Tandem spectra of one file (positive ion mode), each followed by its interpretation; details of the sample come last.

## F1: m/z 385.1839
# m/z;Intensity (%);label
123.0417;100.0;C5H8NaO2+
237.1092;57.5;C11H18NaO4+
137.0573;47.8;C6H10NaO2+
197.0778;30.1;C8H14NaO4+
311.1467;28.2;C14H24NaO6+ (C3H6O2 lost)
107.0854;22.9;C8H11+
181.0835;19.9;C8H14NaO3+
123.0804;19.8;
97.0647;19.3;C6H9O+
121.1012;19.0;C9H13+
109.1012;18.9;C8H13+
177.0891;17.2;C9H14NaO2+
367.1888;17.0;
255.1201;16.9;C11H20NaO5+
193.0841;16.4;C9H14NaO3+
344.2213;15.9;
179.0684;15.6;C8H12NaO3+
95.0855;14.6;C7H11+
139.0749;13.7;C8H11O2+
109.0648;13.2;C7H9O+
111.0803;12.9;C7H11O+
121.0630;12.8;C6H10NaO+
147.1160;12.3;C11H15+
105.0700;12.2;C8H9+
93.0698;12.1;C7H9+
211.0936;12.1;C9H16NaO4+
341.1730;12.1;
367.1484;12.1;
347.1837;11.9;
81.0699;11.6;C6H9+
133.1014;11.3;C10H13+
195.1003;11.1;
179.1042;10.5;C9H16NaO2+
173.1321;10.5;C13H17+
191.1070;10.3;C12H15O2+
183.1165;10.1;C14H15+
What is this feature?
Ion formula probably C17H30NaO8+. Confidence 0.65. Eluted at 8.2 min.

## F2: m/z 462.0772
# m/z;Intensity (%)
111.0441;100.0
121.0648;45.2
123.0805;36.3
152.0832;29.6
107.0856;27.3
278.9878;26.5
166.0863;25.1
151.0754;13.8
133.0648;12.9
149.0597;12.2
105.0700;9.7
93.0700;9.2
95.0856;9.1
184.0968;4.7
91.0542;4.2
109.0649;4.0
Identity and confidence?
Candidate ion formulas, none certain: C15H22NNaO12P+ 0.23. Small ions: 166.0863 C9H12NO2+, 151.0754 C9H11O2+, 121.0648 C8H9O+, 111.0441 C6H7O2+, 107.0856 C8H11+, 105.0700 C8H9+, 95.0856 C7H11+, 93.0700 C7H9+. Eluted at 8.4 min.

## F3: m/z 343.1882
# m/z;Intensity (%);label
98.9842;100.0;H4O4P+
243.0993;99.8;C8H20O6P+
143.0104;97.9;C2H8O5P+
343.1881;85.6;C14H32O7P+ precursor
101.0961;66.7;C6H13O+
83.0857;58.2;C6H11+
124.9999;35.5;C2H6O4P+
199.0730;33.8;C6H16O5P+
89.0599;12.1;C4H9O2+
123.0415;10.1;
187.0367;10.0;C4H12O6P+
169.0259;7.0;C4H10O5P+
290.1833;6.9;
308.1939;6.7;
325.1792;6.1;
119.0858;6.0;C9H11+
123.0803;5.7;
299.1626;5.7;C12H28O6P+ (C2H4O lost)
121.1011;5.6;C9H13+
107.0856;5.6;C8H11+
95.0855;5.6;C7H11+
137.0582;5.5;
93.0699;5.3;C7H9+
109.1011;5.1;C8H13+
97.0650;5.1;C6H9O+
225.0886;5.0;C8H18O5P+
81.0702;4.8;C6H9+
133.1013;4.8;C10H13+
145.1013;4.7;C11H13+
209.1334;4.7;
95.0491;4.6;C6H7O+
181.0846;4.6;
179.1051;4.5;
149.0961;4.5;C10H13O+
159.1167;4.4;C12H15+
145.1229;4.3;C8H17O2+
Identity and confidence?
[M+H]+ of C14H31O7P; best candidate, uncertain: bis(2-butoxyethyl) 2-hydroxyethyl phosphate, CCCCOCCOP(=O)(OCCO)OCCOCCCC. Likely class: Organic phosphoric acids and derivatives. Confidence 0.62. Eluted at 8.2 min.
Chance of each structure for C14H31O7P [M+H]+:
  bis(2-butoxyethyl) 2-hydroxyethyl phosphate, CCCCOCCOP(=O)(OCCO)OCCOCCCC: 0.62
  CCCCOCCOCCOP(=O)(O)OCCOCCCC (in silico): 0.05
  none of these: 0.33

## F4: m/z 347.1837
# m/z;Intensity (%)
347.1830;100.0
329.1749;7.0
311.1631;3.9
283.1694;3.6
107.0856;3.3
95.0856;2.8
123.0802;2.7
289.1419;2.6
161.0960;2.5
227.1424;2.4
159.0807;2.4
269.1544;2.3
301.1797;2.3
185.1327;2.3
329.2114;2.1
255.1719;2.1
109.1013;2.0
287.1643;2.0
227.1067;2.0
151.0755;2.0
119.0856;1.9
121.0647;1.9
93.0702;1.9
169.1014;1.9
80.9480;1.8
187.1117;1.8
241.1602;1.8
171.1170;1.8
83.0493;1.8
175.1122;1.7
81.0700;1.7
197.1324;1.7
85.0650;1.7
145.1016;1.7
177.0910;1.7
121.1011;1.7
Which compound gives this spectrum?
Losses from the precursor: 2 H2O to 311.1631. Small ions: 171.1170 C13H15+, 169.1014 C13H13+, 151.0755 C9H11O2+, 145.1016 C11H13+, 121.1011 C9H13+, 121.0647 C8H9O+, 119.0856 C9H11+, 109.1013 C8H13+, 107.0856 C8H11+, 95.0856 C7H11+, 93.0702 C7H9+, 85.0650 C5H9O+, 83.0493 C5H7O+, 81.0700 C6H9+. Eluted at 8.4 min.

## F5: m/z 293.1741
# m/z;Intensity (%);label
293.1731;100.0;C17H25O4+ precursor
275.1640;22.1;C17H23O3+ (H2O lost)
235.0949;17.7;
91.0392;14.8;C3H7O3+
155.1070;14.0;C9H15O2+
233.1536;13.4;C15H21O2+ (C2H4O2 lost)
247.1687;13.1;C16H23O2+ (CH2O2 lost)
107.0856;12.7;C8H11+
123.0803;12.5;
247.1316;11.9;
95.0854;11.8;C7H11+
131.0858;11.1;C10H11+
133.1016;11.1;C10H13+
205.1581;10.6;C14H21O+ (C3H4O3 lost)
147.1168;10.2;C11H15+
159.1171;10.0;C12H15+
235.1316;9.8;
121.1013;9.4;C9H13+
189.1273;9.4;C13H17O+
173.1324;9.2;C13H17+
187.1117;9.2;C13H15O+
257.1543;9.1;C17H21O2+ (2 H2O lost)
215.1428;9.1;C15H19O+ (C2H6O3 lost)
109.0648;9.0;C7H9O+
158.0817;9.0;
97.0649;8.8;C6H9O+
119.0855;8.8;C9H11+
201.1272;8.7;C14H17O+ (C3H8O3 lost)
93.0700;8.7;C7H9+
275.1283;8.5;
187.1479;8.5;C14H19+
109.1014;8.4;C8H13+
137.0960;8.3;C9H13O+
81.0700;7.6;C6H9+
145.1011;7.6;C11H13+
229.1220;7.5;C15H17O2+ (C2H8O2 lost)
What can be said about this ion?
Ion formula probably C17H25O4+. Confidence 0.90. Eluted at 8.1 min.

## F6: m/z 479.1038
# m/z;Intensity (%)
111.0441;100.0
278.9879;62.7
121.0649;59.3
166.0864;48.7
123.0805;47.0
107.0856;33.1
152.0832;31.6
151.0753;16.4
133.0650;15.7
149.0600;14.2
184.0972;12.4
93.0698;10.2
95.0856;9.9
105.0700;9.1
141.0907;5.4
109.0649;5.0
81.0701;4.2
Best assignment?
Candidate ion formulas, none certain: C19H19N4O11+ 0.29. Small ions: 166.0864 C9H12NO2+, 151.0753 C9H11O2+, 141.0907 C8H13O2+, 121.0649 C8H9O+, 111.0441 C6H7O2+, 107.0856 C8H11+, 105.0700 C8H9+, 95.0856 C7H11+, 93.0698 C7H9+. Eluted at 8.4 min.

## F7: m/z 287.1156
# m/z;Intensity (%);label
287.1164;100.0;C17H16N2NaO+ precursor
260.1047;67.5;C16H15NNaO+ (HCN lost)
226.2167;8.5;
269.1534;6.5;
181.0648;5.3;C13H9O+
227.1440;4.7;
109.1011;4.2;
241.1589;4.0;
123.0805;3.6;
121.1014;3.2;C9H13+
159.1170;3.1;
97.0648;3.1;C6H9O+
245.1541;3.0;
107.0855;2.8;C8H11+
171.1170;2.8;C13H15+
187.1113;2.8;C13H15O+
241.1223;2.8;
223.1488;2.7;
Best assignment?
C17H16N2NaO+; most likely C17H16N2O as [M+Na]+. No structure assigned. This ion alone may not settle the call. Confidence 0.80. Eluted at 8.3 min.

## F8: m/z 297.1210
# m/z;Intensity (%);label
297.1208;100.0;C15H18N2NaO3+ precursor
270.1105;35.8;C14H17NNaO3+ (HCN lost)
123.0803;13.5;
81.0313;13.0;C3H6NaO+
280.1635;12.0;
232.9277;11.0;
209.0790;10.7;
109.1012;9.8;C8H13+
121.1017;9.2;C9H13+
223.0936;8.0;
261.1471;7.7;
95.0853;7.7;C7H11+
279.1587;7.1;
219.1375;6.9;
109.0643;6.2;C7H9O+
173.1321;5.6;C13H17+
123.0417;5.6;C5H8NaO2+
93.0696;5.5;C7H9+
233.1534;5.4;
201.1265;5.1;C14H17O+ (CHN2NaO2 lost)
139.0749;5.0;C8H11O2+
107.0853;5.0;C8H11+
262.1516;5.0;
97.0646;4.8;C6H9O+
133.1007;4.8;C10H13+
175.0840;4.7;C8H12N2NaO+
165.0901;4.7;C10H13O2+
147.1160;4.6;C11H15+
149.0959;4.6;C10H13O+
111.0804;4.5;C7H11O+
237.1480;4.5;
247.1319;4.5;
159.1170;4.4;C12H15+
250.9378;4.4;
119.0853;4.4;C9H11+
145.1010;4.3;C11H13+
Annotation?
Ion formula probably C15H18N2NaO3+. Confidence 0.56. Eluted at 8.3 min.

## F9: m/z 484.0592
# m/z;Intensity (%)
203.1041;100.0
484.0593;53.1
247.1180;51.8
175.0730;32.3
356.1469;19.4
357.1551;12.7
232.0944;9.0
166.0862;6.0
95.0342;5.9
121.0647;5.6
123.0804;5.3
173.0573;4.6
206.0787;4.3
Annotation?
Small ions: 166.0862 C9H12NO2+, 121.0647 C8H9O+. Eluted at 8.4 min.

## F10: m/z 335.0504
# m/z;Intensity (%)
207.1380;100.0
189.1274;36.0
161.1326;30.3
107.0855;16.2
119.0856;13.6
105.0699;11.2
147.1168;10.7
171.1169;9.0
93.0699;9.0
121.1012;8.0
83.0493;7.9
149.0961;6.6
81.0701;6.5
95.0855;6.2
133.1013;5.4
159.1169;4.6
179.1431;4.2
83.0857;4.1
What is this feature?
Small ions: 133.1013 C10H13+, 121.1012 C9H13+, 119.0856 C9H11+, 107.0855 C8H11+, 105.0699 C8H9+, 95.0855 C7H11+, 93.0699 C7H9+, 83.0493 C5H7O+, 81.0701 C6H9+. Eluted at 8.4 min.

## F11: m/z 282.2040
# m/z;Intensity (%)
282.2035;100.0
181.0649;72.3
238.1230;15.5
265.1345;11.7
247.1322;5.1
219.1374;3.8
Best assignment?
Ion formula C14H29NNaO3+; adduct and structure open. This ion alone may not settle the call. Eluted at 8.3 min.

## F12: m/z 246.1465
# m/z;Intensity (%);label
109.0649;100.0;C7H9O+
246.1473;82.7;C13H21NNaO2+ precursor
148.0870;69.3;
169.0863;60.9;
193.1230;56.3;C12H17O2+ (CH4NNa lost)
211.1325;51.4;
147.1165;46.9;C11H15+ (C2H6NNaO2 lost)
101.0597;38.6;C5H9O2+
123.0806;34.8;
151.1117;28.5;C10H15O+ (C3H6NNaO lost)
175.1115;23.4;C12H15O+ (CH6NNaO lost)
99.0806;22.8;C6H11O+
229.1438;22.1;C13H20NNaO+•
113.0597;21.2;C6H9O2+
123.1165;21.0;C9H15+
169.1219;19.0;C10H17O2+ (C3H4NNa lost)
183.1376;17.6;C11H19O2+ (C2H2NNa lost)
211.0965;17.5;
81.0703;16.3;C6H9+
111.0446;15.8;C6H7O2+
165.1272;15.6;C11H17O+ (C2H4NNaO lost)
107.0852;15.4;C8H11+
88.0758;14.5;C4H10NO+
95.0856;13.9;C7H11+
165.0917;13.9;C10H13O2+ (C3H8NNa lost)
97.0649;13.5;C6H9O+
229.1077;13.3;
151.0757;13.1;C9H11O2+ (C4H10NNa lost)
228.2316;12.9;
119.0852;12.9;C9H11+
135.0807;11.8;C9H11O+
153.0549;11.3;
203.2041;11.3;
214.1718;11.0;
121.1013;9.3;C9H13+
125.0960;9.1;C8H13O+
Which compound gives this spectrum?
Ion formula probably C13H21NNaO2+. Confidence 0.75. Eluted at 8.3 min.

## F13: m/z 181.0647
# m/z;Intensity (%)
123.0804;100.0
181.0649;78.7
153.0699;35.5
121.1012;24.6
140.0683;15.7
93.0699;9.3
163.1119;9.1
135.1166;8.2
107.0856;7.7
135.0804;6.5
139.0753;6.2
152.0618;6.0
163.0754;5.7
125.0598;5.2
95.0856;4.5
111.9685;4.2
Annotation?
Ion formula probably C13H9O+. Some main peaks are unassigned, so the spectrum may be mixed. Eluted at 8.3 min.

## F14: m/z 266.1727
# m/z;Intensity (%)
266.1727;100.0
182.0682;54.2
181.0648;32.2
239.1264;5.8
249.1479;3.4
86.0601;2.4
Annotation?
Ion formula C13H25NNaO3+; adduct and structure open. This ion alone may not settle the call. Eluted at 8.3 min.

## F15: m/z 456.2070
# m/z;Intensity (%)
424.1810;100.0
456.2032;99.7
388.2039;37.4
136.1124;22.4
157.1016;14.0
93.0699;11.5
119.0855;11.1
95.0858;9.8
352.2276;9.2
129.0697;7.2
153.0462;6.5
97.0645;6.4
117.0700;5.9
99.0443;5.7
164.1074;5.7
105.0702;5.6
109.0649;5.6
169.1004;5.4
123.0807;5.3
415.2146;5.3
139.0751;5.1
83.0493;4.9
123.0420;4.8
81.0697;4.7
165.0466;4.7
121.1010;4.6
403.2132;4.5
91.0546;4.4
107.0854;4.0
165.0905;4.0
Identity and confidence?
Losses from the precursor: CH4O to 424.1810. Small ions: 164.1074 C10H14NO+, 157.1016 C12H13+, 136.1124 C9H14N+, 129.0697 C10H9+, 119.0855 C9H11+, 117.0700 C9H9+, 109.0649 C7H9O+, 105.0702 C8H9+, 99.0443 C5H7O2+, 97.0645 C6H9O+, 95.0858 C7H11+, 93.0699 C7H9+. Eluted at 8.4 min.

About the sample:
Source given for the study: environmental samples
Mass spectrometer: Q Exactive
This injection: time: initial; setting: dark incubation experiment; extract: PPL solid-phase extraction, methanol eluate; material: seawater dissolved organic matter extract
Study: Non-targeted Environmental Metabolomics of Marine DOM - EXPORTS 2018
